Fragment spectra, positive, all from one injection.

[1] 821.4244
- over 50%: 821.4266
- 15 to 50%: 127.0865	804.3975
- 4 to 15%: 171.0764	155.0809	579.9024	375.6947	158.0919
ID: Losses from the precursor: NH3 to 804.3975. Small ions: 171.0764 C7H11N2O3+, 158.0919 C6H12N3O2+, 155.0809 C7H11N2O2+, 127.0865 C6H11N2O+. RT = 720 s CE 50.

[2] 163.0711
- over 50%: 60.0443 [C2H6NO+]	116.0849
- 15 to 50%: 56.0129 [C2H2NO+]
ID: Likely formula C5H10N2O4 ([M+H]+, ion C5H11N2O4+). Confidence 0.84. RT = 719 s CE 50.
Ranked candidates for C5H10N2O4 [M+H]+: Glycyl-serine, NCC(=O)NC(CO)C(=O)O: 0.32; Serylglycine, NC(CO)C(=O)NCC(=O)O: 0.04; something else: 0.64

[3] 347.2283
- over 50%: 84.0806 [C5H10N+]	129.1021 [C6H13N2O+]
- 4 to 15%: 86.0964 [C5H12N+]	197.1650 [C11H21N2O+]	101.1075 [C5H13N2+]	173.1291 [C8H17N2O2+]
- up to 4%: 72.0804	74.0596	281.3404	52.0801	152.1451
ID: [M+H]+ of C15H30N4O5; a weak lead is Lys-Leu-Ser, CC(C)CC(NC(=O)C(N)CCCCN)C(=O)NC(CO)C(=O)O or something close to it. Likely class: Polypeptides. Confidence 0.51. RT = 719 s CE 50.
Ranked candidates for C15H30N4O5 [M+H]+: Lys-Leu-Ser, CC(C)CC(NC(=O)C(N)CCCCN)C(=O)NC(CO)C(=O)O: 0.21; Lys-Ile-Ser, CCC(C)C(NC(=O)C(N)CCCCN)C(=O)NC(CO)C(=O)O: 0.05; something else: 0.74

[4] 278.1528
- over 50%: 84.0806 [C5H10N+]
- 4 to 15%: 56.0493 [C3H6N+]	129.1021 [C6H13N2O+]
- up to 4%: 130.0860	147.1126	104.0527	61.0106	101.1073
ID: [M+H]+ of C11H23N3O3S; a weak lead is Lys-Met, CSCCC(NC(=O)C(N)CCCCN)C(=O)O or something close to it. Likely class: Carboxylic acids and derivatives. Confidence 0.52. RT = 718 s CE 50.
Ranked candidates for C11H23N3O3S [M+H]+: Lys-Met, CSCCC(NC(=O)C(N)CCCCN)C(=O)O: 0.43; methionyllysine, CSCCC(N)C(=O)NC(CCCCN)C(=O)O: 0.05; something else: 0.52

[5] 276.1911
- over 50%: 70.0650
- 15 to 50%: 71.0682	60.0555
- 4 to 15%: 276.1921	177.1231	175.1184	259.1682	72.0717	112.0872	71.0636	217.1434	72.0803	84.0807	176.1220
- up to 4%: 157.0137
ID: Small ions: 112.0872 C5H10N3+, 70.0650 C4H8N+. The spectrum may be mixed. RT = 719 s CE 50.

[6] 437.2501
- over 50%: 72.0807 [C4H10N+]	70.0650 [C4H8N+]	274.1873 [C11H24N5O3+]
- 15 to 50%: 239.1495 [C11H19N4O2+]	175.1193 [C6H15N4O2+]	437.2509 [C20H33N6O5+ precursor]	112.0867 [C5H10N3+]
- 4 to 15%: 321.1570 [C17H23NO5+•]	115.0862 [C5H11N2O+]	55.0542 [C4H7+]	60.0556	185.1031 [C7H13N4O2+]	142.0977 [C6H12N3O+]	116.0706 [C5H10NO2+]	158.0917 [C6H12N3O2+]	95.0601 [C5H7N2+]	97.0760 [C5H9N2+]	113.0709 [C5H9N2O+]	257.1608 [C11H21N4O3+]
- up to 4%: 256.1766	71.0488	98.0598	136.0758	211.1553	234.8969
ID: [M+H]+ of C20H32N6O5; a weak lead is Val-Arg-Tyr, CC(C)C(N)C(=O)NC(CCCN=C(N)N)C(=O)NC(Cc1ccc(O)cc1)C(=O)O or something close to it. Likely class: Polypeptides. Confidence 0.52. RT = 721 s CE 50.
Ranked candidates for C20H32N6O5 [M+H]+: Val-Arg-Tyr, CC(C)C(N)C(=O)NC(CCCN=C(N)N)C(=O)NC(Cc1ccc(O)cc1)C(=O)O: 0.29; something else: 0.71

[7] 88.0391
- over 50%: 43.0178 [C2H3O+ loss of CH3NO]	88.0390 [C3H6NO2+ precursor]	42.0338 [C2H4N+ loss of CH2O2]
- 15 to 50%: 46.0288 [CH4NO+ loss of C2H2O]	70.0287 [C3H4NO+ loss of H2O]
ID: Likely formula C3H5NO2 ([M+H]+, ion C3H6NO2+). Confidence 0.88. RT = 719 s CE 50.
Ranked candidates for C3H5NO2 [M+H]+: 1-hydroxyiminopropan-2-one, CC(=O)C=NO: 0.04; 4-aminooxetan-2-one, NC1CC(=O)O1: 0.04; Pyruvamide, CC(=O)C(N)=O: 0.04; something else: 0.88

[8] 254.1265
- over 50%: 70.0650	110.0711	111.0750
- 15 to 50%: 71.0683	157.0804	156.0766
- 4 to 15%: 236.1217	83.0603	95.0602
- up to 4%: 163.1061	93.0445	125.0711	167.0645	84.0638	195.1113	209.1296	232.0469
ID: Small ions: 156.0766 C6H10N3O2+, 110.0711 C5H8N3+, 83.0603 C4H7N2+, 70.0650 C4H8N+. The spectrum may be mixed. RT = 720 s CE 50.

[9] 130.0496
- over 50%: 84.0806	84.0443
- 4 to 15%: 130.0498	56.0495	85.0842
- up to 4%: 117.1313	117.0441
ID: Ion formula C5H8NO3+; adduct and structure open. Possibly formed in the source. Much of the strong signal is not assigned to this ion. The spectrum may be mixed. RT = 720 s CE 50.

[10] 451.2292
- over 50%: 70.0651 [C4H8N+]
- 15 to 50%: 120.0806 [C8H10N+]	84.0442 [C4H6NO+]	214.7946	93.9757	167.0262
ID: [M+H]+ of C20H30N6O6; a weak lead is Arg-Glu-Phe, NC(N)=NCCCC(N)C(=O)NC(CCC(=O)O)C(=O)NC(Cc1ccccc1)C(=O)O or something close to it. A better scan would help confirm this. Confidence 0.58. RT = 720 s CE 50.
Ranked candidates for C20H30N6O6 [M+H]+: Arg-Glu-Phe, NC(N)=NCCCC(N)C(=O)NC(CCC(=O)O)C(=O)NC(Cc1ccccc1)C(=O)O: 0.58; something else: 0.42

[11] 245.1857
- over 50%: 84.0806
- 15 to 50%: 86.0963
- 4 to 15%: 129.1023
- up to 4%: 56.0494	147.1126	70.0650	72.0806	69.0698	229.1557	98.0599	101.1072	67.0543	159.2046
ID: Small ions: 86.0963 C5H12N+, 84.0806 C5H10N+. RT = 718 s CE 50.

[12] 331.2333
- over 50%: 84.0806 [C5H10N+]
- 15 to 50%: 129.1020 [C6H13N2O+]	70.0650 [C4H8N+]
- 4 to 15%: 86.0966 [C5H12N+]	72.0808 [C4H10N+]	197.1656 [C11H21N2O+]	60.0555	112.0871 [C5H10N3+]
- up to 4%: 101.1074	56.0495
ID: [M+H]+ of C15H30N4O4; a weak lead is Lys-Leu-Ala, CC(C)CC(NC(=O)C(N)CCCCN)C(=O)NC(C)C(=O)O or something close to it. Confidence 0.51. RT = 719 s CE 50.
Ranked candidates for C15H30N4O4 [M+H]+: Lys-Ile-Ala, CCC(C)C(NC(=O)C(N)CCCCN)C(=O)NC(C)C(=O)O: 0.18; Lys-Leu-Ala, CC(C)CC(NC(=O)C(N)CCCCN)C(=O)NC(C)C(=O)O: 0.04; something else: 0.78

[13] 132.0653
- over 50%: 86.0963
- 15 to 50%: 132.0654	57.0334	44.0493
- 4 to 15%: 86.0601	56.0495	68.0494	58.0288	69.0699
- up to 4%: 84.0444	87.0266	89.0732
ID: Ion formula C5H10NO3+; adduct and structure open. Much of the strong signal is not assigned to this ion. The spectrum may be mixed. RT = 721 s CE 50.

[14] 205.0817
- over 50%: 84.0442 [C4H6NO+]	130.0495 [C5H8NO3+ loss of C2H5NO2]
- 15 to 50%: 148.0604 [C5H10NO4+ loss of C2H3NO]	102.0549 [C4H8NO2+]	72.0808 [C4H10N+]	118.9285	97.0310
- 4 to 15%: 111.9826
ID: [M+H]+ of C7H12N2O5; a weak lead is glycyl-glutamate, NCC(=O)NC(CCC(=O)O)C(=O)O or something close to it. Likely class: Carboxylic acids and derivatives. Confidence 0.66. RT = 718 s CE 50.
Ranked candidates for C7H12N2O5 [M+H]+: glycyl-glutamate, NCC(=O)NC(CCC(=O)O)C(=O)O: 0.66; something else: 0.34

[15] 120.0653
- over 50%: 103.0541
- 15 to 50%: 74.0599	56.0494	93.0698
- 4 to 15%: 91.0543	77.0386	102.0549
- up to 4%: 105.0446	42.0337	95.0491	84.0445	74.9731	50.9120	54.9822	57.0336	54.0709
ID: Ion formula C4H10NO3+; adduct and structure open. RT = 720 s CE 50.

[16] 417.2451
- over 50%: 70.0650 [C4H8N+]
- 15 to 50%: 112.0868 [C5H10N3+]	304.1614 [C11H22N5O5+]
- 4 to 15%: 417.2457 [C17H33N6O6+ precursor]	60.0555	241.1287 [C10H17N4O3+]	287.1340 [C11H19N4O5+]	86.0966 [C5H12N+]	84.0442 [C4H6NO+]	71.0491 [C4H7O+]	400.2162	140.0819 [C6H10N3O+]
- up to 4%: 115.0869	157.1086	132.1021	286.1512	102.0552	199.1075	243.1340	175.1187	97.0760	226.1184	98.0600	88.0756	197.1278	269.1250	227.1028	85.0759	206.0919	258.1578	191.0810	155.1671	156.9077
ID: [M+H]+ of C17H32N6O6; a weak lead is Arg-Glu-Ile, CCC(C)C(NC(=O)C(CCC(=O)O)NC(=O)C(N)CCCN=C(N)N)C(=O)O or something close to it. Likely class: Polypeptides. Confidence 0.52. RT = 721 s CE 50.
Ranked candidates for C17H32N6O6 [M+H]+: Arg-Glu-Ile, CCC(C)C(NC(=O)C(CCC(=O)O)NC(=O)C(N)CCCN=C(N)N)C(=O)O: 0.18; Arg-Glu-Leu, CC(C)CC(NC(=O)C(CCC(=O)O)NC(=O)C(N)CCCN=C(N)N)C(=O)O: 0.11; something else: 0.71

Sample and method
Sample origin: Escherichia coli
MS platform: Thermo Orbitrap Exploris 240
Run details: dose: 4x MIC; time: 0 h; strain: clinical isolate; material: culture supernatant
Study: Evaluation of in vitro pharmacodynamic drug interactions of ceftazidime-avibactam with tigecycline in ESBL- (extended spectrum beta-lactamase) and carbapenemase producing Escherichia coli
